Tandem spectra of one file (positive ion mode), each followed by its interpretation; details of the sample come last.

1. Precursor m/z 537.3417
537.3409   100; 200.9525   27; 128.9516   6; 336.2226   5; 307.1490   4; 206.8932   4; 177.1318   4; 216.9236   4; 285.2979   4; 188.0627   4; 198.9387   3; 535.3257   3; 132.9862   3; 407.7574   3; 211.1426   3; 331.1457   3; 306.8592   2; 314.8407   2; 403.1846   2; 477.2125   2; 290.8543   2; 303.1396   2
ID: Tentative composition C28H50NaO8+. A better scan would help confirm this. RT 6.4 min.

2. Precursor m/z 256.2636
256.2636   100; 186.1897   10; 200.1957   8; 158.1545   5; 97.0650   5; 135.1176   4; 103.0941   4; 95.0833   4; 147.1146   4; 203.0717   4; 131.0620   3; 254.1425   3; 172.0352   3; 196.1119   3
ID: Ion formula C16H34NO+; adduct and structure open. A better scan would help confirm this. RT 6.9 min.

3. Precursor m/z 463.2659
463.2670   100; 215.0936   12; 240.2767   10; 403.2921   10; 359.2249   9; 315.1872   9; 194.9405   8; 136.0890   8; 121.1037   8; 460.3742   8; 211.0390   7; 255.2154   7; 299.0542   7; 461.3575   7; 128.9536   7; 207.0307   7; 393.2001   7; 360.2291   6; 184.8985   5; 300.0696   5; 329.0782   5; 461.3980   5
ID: Tentative composition C24H40NaO7+. A better scan would help confirm this. RT 6.4 min.

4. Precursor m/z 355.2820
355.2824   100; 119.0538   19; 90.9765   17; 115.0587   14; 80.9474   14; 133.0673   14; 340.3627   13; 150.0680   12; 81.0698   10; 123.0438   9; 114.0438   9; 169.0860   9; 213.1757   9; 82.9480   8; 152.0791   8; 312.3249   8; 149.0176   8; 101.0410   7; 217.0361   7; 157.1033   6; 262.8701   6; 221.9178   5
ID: Tentative composition C21H39O4+. A better scan would help confirm this. RT 6.6 min.

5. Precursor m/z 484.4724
283.2628   100 = C18H35O2+; 228.2322   68 = C14H30NO+; 484.4724   52 = precursor; 284.2676   30; 311.2938   27 = C20H39O2+; 256.2638   26 = C16H34NO+; 255.2352   21; 200.2014   16 = C12H26NO+; 312.3038   16; 88.0759   15 = C4H10NO+; 229.2309   12; 257.2651   11; 89.0805   8; 285.3051   7; 313.3054   6; 109.0985   6; 363.2189   6; 482.7426   6; 302.0273   6; 90.9762   6; 275.2850   6; 332.1502   5
ID: Tentative composition C30H62NO3+. (p = 0.68). RT 6.6 min.

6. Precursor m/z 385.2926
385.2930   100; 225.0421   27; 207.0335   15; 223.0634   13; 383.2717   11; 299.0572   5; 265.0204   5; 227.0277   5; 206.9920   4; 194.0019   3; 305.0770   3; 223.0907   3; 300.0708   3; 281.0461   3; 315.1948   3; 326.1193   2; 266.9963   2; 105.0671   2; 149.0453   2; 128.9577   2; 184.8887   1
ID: Reads as siloxane background ion. (p = 0.95). RT 6.5 min.

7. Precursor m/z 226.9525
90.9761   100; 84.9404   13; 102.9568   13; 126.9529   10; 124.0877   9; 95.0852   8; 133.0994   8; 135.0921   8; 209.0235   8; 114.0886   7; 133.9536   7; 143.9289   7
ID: Reads as inorganic or metal-containing ion. (p = 0.65). RT 6.8 min.

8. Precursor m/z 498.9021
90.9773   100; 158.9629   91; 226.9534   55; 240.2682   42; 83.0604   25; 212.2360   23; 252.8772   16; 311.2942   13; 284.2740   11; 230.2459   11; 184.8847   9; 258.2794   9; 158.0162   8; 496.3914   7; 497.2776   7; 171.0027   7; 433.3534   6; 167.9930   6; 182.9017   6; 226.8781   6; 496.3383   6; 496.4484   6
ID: Reads as inorganic or metal-containing ion. A better scan would help confirm this. (p = 0.66). RT 6.8 min.

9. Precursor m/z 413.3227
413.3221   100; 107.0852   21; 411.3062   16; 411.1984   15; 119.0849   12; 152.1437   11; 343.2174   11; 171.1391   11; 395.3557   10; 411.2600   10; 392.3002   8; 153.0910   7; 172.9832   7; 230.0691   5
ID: Small ions: 152.1437 C10H18N+, 119.0849 C9H11+, 107.0852 C8H11+. RT 6.7 min.

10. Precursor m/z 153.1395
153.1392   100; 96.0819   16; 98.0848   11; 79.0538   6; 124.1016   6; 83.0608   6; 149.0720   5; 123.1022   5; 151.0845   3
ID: Tentative composition C9H17N2+. RT 6.5 min.

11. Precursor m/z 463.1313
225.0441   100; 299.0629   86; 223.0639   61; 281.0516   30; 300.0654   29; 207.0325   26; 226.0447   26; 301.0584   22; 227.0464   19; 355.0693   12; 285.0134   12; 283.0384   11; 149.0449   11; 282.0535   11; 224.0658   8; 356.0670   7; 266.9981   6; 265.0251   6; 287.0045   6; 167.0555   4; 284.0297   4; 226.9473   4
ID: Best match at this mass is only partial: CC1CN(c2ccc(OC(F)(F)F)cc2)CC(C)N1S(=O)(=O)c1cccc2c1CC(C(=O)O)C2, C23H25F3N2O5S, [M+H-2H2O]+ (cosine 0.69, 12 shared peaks). RT 6.8 min.

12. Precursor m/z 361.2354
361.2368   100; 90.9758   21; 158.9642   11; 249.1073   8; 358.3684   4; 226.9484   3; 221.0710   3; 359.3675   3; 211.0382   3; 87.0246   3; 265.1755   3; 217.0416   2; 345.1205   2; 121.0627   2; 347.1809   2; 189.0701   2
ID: Tentative composition C20H34NaO4+. A better scan would help confirm this. RT 6.4 min.

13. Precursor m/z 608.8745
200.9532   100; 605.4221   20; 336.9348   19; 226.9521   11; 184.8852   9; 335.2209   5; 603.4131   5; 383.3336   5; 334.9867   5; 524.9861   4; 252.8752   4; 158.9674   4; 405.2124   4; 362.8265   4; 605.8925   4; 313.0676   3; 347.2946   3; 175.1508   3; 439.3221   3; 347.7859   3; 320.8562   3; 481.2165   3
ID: Reads as inorganic or metal-containing ion. A better scan would help confirm this. (p = 0.63). RT 6.7 min.

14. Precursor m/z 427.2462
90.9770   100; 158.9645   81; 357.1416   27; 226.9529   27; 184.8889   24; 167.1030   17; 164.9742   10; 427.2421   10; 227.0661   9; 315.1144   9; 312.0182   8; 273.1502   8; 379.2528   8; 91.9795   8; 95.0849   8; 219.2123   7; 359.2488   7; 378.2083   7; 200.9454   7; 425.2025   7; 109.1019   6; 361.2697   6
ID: Tentative composition C24H36NaO5+. A better scan would help confirm this. Some main peaks are unassigned, so the spectrum may be mixed. RT 6.8 min.

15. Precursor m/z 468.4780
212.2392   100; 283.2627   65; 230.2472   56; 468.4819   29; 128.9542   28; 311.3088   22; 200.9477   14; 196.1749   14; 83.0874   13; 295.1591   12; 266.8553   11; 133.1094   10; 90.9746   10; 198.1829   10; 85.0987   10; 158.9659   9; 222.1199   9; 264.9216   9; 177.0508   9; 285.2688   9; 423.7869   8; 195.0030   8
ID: Tentative composition C30H62NO2+. RT 6.7 min.

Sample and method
Instrument: maXis
Run type: blank
Method: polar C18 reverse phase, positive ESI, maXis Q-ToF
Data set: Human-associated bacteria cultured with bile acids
